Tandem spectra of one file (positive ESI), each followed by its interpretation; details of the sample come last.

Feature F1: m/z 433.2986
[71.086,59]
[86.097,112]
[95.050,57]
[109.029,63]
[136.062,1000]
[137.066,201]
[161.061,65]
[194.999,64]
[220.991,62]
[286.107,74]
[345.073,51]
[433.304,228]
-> Fragments with one fitting formula: 136.062 C5H6N5+, 109.029 C6H5O2+, 86.097 C5H12N+. No confident formula. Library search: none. It comes off at 690 s.

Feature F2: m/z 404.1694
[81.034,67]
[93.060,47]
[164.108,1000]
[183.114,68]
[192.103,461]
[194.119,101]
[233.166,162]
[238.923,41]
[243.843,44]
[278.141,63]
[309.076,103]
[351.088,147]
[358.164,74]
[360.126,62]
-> Fragments with one fitting formula: 164.108 C10H14NO+, 81.034 C5H5O+. No confident formula. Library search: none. It comes off at 684 s.

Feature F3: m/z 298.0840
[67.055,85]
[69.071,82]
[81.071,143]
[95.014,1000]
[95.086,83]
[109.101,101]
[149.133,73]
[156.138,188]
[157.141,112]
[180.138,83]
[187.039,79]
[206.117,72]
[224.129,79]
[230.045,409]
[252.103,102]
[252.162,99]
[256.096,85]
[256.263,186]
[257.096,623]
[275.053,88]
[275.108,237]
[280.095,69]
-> Fragments with one fitting formula: 109.101 C8H13+, 95.014 C5H3O2+, 81.071 C6H9+. No confident formula. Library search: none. It comes off at 689 s.

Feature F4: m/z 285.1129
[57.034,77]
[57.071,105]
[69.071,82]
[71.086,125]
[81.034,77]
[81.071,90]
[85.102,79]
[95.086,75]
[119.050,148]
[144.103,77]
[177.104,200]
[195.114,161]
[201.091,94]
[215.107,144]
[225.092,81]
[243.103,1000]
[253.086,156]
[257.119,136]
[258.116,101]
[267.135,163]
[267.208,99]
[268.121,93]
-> Neutral losses: CO to 257.119, C2H2O to 243.103. Fragments with one fitting formula: 81.071 C6H9+, 71.086 C5H11+, 69.071 C5H9+. Candidate ion formulas, none certain: C17H17O4+ (62% of fragment height). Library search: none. It comes off at 685 s.

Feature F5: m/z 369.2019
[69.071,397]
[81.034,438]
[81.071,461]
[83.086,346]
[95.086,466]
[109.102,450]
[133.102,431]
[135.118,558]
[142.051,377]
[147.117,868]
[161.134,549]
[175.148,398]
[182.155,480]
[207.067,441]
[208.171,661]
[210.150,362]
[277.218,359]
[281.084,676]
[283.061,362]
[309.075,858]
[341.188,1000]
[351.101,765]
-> Fragments with one fitting formula: 161.134 C12H17+, 147.117 C11H15+, 135.118 C10H15+. No confident formula. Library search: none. It comes off at 668 s.

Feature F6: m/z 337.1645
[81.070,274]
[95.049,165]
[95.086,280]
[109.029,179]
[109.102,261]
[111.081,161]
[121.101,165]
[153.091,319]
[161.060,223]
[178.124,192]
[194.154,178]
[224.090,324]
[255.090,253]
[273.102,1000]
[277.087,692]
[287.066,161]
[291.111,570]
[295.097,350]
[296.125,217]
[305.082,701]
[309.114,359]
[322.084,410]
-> Fragments with one fitting formula: 109.102 C8H13+, 95.086 C7H11+, 81.070 C6H9+. No confident formula. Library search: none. It comes off at 674 s.

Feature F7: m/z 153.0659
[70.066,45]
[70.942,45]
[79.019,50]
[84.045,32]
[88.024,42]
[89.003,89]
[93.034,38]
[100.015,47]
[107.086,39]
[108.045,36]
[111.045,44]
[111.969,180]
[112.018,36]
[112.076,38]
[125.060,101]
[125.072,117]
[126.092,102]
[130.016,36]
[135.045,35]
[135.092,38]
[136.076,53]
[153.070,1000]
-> Neutral losses: CO to 125.072, CH3NO to 108.045. Fragments with one fitting formula: 125.072 C6H9N2O+, 125.060 C7H9O2+, 79.019 C5H3O+. No confident formula. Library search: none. It comes off at 674 s.

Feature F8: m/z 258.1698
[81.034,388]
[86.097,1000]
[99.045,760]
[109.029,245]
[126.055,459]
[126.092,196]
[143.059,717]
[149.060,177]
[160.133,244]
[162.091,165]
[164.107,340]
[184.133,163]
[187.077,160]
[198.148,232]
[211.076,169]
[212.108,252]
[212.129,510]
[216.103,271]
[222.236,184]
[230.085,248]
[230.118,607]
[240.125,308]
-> Neutral losses: C2H6O to 212.129. Ion formula probably C13H24NO4+. Confidence 0.88. It comes off at 679 s.

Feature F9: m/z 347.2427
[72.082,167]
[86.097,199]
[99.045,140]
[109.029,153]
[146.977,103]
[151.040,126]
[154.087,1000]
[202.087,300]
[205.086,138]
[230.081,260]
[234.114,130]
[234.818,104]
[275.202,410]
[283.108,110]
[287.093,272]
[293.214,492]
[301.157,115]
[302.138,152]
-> Fragments with one fitting formula: 154.087 C8H12NO2+, 86.097 C5H12N+, 72.082 C4H10N+. No confident formula. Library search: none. It comes off at 667 s.

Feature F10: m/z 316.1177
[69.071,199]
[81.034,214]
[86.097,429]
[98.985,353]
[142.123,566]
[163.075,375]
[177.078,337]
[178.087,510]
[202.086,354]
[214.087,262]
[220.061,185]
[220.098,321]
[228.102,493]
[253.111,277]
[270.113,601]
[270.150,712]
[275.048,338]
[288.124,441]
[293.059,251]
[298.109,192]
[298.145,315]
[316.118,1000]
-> Neutral losses: H2O to 298.109, CO to 288.124, CH2O2 to 270.113. Ion formula probably C17H18NO5+. Confidence 0.63. It comes off at 691 s.

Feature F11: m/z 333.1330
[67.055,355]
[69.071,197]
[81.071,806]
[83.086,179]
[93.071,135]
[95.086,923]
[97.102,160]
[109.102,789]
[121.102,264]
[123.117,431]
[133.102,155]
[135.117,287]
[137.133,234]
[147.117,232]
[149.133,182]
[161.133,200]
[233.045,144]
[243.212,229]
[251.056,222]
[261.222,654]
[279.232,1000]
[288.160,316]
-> Fragments with one fitting formula: 109.102 C8H13+, 95.086 C7H11+, 81.071 C6H9+. No confident formula. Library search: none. It comes off at 681 s.

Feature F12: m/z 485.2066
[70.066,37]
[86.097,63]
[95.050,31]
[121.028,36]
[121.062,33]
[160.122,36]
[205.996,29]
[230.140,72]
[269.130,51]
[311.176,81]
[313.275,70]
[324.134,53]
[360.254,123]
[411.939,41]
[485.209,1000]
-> Fragments with one fitting formula: 86.097 C5H12N+, 70.066 C4H8N+. No confident formula. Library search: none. It comes off at 694 s.

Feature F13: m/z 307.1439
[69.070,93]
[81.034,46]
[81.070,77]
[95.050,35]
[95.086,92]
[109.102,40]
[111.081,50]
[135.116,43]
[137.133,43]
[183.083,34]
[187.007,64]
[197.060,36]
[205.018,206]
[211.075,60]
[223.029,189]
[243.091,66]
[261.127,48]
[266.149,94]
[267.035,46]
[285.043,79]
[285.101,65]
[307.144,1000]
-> Fragments with one fitting formula: 95.086 C7H11+, 81.070 C6H9+, 69.070 C5H9+. No confident formula. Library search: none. It comes off at 675 s.

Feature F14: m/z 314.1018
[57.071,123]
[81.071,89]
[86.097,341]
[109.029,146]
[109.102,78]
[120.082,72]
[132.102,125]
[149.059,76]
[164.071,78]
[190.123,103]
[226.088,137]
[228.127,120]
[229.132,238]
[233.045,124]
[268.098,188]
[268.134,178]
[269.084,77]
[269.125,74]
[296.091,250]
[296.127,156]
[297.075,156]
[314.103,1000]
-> Neutral losses: CH2O2 to 268.098. Ion formula probably C17H16NO5+. It comes off at 671 s.

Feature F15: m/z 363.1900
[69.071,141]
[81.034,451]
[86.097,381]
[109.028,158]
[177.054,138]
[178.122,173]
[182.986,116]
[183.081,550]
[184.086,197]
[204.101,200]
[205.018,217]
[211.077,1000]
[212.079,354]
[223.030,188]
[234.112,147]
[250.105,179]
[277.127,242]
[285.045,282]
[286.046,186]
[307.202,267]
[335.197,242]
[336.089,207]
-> Neutral losses: CO to 335.197. Fragments with one fitting formula: 86.097 C5H12N+, 81.034 C5H5O+, 69.071 C5H9+. No confident formula. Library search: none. It comes off at 678 s.

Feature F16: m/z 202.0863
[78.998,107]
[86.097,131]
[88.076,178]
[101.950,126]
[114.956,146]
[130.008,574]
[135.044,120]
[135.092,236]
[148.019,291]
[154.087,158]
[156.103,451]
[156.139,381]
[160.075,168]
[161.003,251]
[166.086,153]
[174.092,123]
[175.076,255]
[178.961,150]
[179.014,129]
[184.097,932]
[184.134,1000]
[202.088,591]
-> Neutral losses: HCN to 175.076, CO to 174.092, C2H2O to 160.075. Fragments with one fitting formula: 154.087 C8H12NO2+, 88.076 C4H10NO+. No confident formula. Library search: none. It comes off at 693 s.

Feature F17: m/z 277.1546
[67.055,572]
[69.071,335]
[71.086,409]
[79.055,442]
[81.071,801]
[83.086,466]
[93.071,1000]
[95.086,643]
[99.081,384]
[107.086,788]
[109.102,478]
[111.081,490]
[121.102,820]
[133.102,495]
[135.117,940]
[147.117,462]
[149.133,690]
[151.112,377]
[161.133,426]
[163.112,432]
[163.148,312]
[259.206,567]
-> Ion formula probably C15H21N2O3+. Confidence 0.56. It comes off at 689 s.

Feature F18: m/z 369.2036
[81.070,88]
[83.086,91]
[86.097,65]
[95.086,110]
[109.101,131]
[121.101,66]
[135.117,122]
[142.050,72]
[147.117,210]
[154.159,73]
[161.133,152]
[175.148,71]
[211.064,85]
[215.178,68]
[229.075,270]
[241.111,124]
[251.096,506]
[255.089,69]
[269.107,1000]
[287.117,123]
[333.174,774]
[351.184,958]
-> Fragments with one fitting formula: 161.133 C12H17+, 147.117 C11H15+, 109.101 C8H13+. No confident formula. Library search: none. It comes off at 691 s.

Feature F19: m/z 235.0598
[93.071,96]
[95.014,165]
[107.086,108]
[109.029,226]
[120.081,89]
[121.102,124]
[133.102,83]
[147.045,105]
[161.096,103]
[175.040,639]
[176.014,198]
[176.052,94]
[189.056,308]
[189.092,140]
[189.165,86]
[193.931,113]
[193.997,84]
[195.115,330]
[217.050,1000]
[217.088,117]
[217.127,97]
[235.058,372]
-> Neutral losses: H2O to 217.050, CH2O2 to 189.056, C2H4O2 to 175.040. Main product ions: 217.050 C12H9O4+, 175.040 C10H7O3+. Ion formula probably C12H11O5+. Confidence 0.84. It comes off at 679 s.

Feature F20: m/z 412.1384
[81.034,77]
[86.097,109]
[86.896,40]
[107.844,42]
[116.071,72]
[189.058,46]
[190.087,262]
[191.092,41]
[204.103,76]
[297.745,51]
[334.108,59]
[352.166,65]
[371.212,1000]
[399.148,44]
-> Fragments with one fitting formula: 116.071 C5H10NO2+, 86.097 C5H12N+, 81.034 C5H5O+. No confident formula. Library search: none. It comes off at 677 s.

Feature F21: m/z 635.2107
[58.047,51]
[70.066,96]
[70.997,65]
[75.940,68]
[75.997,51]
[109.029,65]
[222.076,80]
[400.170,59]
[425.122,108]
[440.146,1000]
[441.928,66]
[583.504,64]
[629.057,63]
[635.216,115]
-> Fragments with one fitting formula: 109.029 C6H5O2+, 70.066 C4H8N+. No confident formula. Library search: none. It comes off at 670 s.

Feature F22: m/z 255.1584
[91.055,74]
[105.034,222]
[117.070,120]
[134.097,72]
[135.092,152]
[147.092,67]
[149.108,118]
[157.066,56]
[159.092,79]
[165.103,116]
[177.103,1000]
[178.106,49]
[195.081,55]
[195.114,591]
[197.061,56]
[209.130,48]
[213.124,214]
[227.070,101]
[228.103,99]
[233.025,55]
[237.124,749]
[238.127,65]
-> Fragments with one fitting formula: 159.092 C10H11N2+, 149.108 C9H13N2+, 135.092 C8H11N2+. No confident formula. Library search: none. It comes off at 673 s.

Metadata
Source given for the study: cereal vinegar sediment (food)
Mass spectrometer: Q Exactive HF-X
Preparation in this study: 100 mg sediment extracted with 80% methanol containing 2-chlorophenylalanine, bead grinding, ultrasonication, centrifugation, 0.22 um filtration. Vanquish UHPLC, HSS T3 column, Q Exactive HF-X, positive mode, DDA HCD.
Method: positive mode, HSS T3, Q Exactive HF-X
Extract: 80% methanol
Material: cereal vinegar sediment
Project: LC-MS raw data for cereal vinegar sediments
Keywords: cereal vinegar sediment, LC-MS
